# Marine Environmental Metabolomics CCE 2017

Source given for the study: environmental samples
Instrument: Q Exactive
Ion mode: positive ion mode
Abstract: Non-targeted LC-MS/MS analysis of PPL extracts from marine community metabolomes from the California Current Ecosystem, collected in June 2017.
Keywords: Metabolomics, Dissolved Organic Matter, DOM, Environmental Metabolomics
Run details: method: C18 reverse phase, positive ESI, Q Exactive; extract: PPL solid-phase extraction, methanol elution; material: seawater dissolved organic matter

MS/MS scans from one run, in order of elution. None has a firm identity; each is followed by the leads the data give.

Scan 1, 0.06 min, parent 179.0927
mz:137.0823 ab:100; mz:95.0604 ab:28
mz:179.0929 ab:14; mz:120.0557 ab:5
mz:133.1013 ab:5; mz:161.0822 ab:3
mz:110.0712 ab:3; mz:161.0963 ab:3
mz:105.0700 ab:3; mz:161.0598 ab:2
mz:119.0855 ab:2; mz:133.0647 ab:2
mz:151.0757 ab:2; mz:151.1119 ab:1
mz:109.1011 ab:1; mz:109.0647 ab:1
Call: Small ions: 137.0823 C6H9N4+, 120.0557 C6H6N3+, 95.0604 C5H7N2+. No confident formula. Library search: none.

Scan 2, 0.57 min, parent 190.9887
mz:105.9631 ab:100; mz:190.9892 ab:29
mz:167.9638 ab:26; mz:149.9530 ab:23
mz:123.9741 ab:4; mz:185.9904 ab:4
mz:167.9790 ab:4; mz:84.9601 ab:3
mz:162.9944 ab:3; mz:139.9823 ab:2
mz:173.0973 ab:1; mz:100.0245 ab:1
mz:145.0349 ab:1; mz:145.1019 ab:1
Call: Likely inorganic or metal-containing ion. Confidence 0.80.

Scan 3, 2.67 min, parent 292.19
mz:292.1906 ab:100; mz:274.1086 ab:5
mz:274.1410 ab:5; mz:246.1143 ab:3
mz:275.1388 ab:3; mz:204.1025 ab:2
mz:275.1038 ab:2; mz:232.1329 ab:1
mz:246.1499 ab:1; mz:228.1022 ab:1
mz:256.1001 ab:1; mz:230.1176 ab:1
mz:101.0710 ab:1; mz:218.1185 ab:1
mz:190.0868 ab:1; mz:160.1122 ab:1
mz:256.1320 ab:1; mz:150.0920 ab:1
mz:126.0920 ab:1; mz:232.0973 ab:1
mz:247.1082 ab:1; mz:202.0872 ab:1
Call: Small ions: 160.1122 C11H14N+, 150.0920 C9H12NO+, 126.0920 C7H12NO+, 101.0710 C4H9N2O+. No confident formula. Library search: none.
